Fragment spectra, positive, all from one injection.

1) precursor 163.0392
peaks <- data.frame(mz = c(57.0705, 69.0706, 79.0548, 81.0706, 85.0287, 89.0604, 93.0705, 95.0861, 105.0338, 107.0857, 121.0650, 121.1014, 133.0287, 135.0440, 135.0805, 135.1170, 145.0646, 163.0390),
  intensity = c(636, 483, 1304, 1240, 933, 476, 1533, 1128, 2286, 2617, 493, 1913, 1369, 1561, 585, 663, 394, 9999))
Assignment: The ion is C9H7O3+. Retention 0.3 min.

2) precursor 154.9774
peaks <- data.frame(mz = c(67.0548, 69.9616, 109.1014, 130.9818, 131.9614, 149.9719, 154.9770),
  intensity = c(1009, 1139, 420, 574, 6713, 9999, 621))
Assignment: Likely inorganic or metal-containing ion. Retention 0.4 min.

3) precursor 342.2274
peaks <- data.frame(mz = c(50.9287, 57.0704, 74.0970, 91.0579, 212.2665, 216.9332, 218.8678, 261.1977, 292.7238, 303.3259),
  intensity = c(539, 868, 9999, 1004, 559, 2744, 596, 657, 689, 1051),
  label = c(NA, "C4H9+", "C4H12N+", NA, NA, NA, NA, NA, NA, NA))
Assignment: Ion formula probably C18H32NO5+. Retention 0.4 min.

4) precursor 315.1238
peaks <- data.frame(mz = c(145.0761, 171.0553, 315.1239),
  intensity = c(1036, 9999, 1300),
  label = c("C9H9N2+ (loss of C10H6N2O)", "C10H7N2O+ (loss of C9H8N2)", "C19H15N4O+ precursor"))
Assignment: C19H15N4O+; most likely C19H14N4O as [M+H]+. No structure assigned. Retention 0.5 min.
Structure candidates for C19H14N4O [M+H]+, most likely first: 1,3-di(quinolin-6-yl)urea, O=C(Nc1ccc2ncccc2c1)Nc1ccc2ncccc2c1: 0.27; 1,3-di(quinolin-8-yl)urea, O=C(Nc1cccc2cccnc12)Nc1cccc2cccnc12: 0.07; 1,3-di(isoquinolin-5-yl)urea, O=C(Nc1cccc2cnccc12)Nc1cccc2cnccc12: 0.04; 1,3-di(quinolin-5-yl)urea, O=C(Nc1cccc2ncccc12)Nc1cccc2ncccc12: 0.03; something else: 0.59

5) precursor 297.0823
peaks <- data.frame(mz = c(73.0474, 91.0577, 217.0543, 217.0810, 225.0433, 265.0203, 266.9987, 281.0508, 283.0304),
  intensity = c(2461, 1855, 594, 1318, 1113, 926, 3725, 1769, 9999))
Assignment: Reads as iron adduct ion (FeC10H25O4S+). Retention 0.5 min.

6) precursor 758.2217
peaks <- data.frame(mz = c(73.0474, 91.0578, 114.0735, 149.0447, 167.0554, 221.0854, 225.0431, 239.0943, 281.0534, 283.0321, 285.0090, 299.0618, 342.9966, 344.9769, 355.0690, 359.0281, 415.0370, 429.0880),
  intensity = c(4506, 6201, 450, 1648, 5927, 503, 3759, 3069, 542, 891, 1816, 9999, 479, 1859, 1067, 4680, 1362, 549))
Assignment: Likely siloxane background ion. Retention 0.6 min.

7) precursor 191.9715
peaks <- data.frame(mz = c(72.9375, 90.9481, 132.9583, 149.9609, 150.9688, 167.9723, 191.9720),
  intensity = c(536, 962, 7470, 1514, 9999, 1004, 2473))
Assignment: Likely inorganic or metal-containing ion. Retention 0.6 min.

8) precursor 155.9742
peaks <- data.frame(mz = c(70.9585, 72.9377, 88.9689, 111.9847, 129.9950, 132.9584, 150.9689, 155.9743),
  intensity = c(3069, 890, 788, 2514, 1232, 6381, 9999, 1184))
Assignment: Likely inorganic or metal-containing ion. Retention 0.6 min.

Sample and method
Acquired on: Q Exactive HF
This injection: run type: blank
Title: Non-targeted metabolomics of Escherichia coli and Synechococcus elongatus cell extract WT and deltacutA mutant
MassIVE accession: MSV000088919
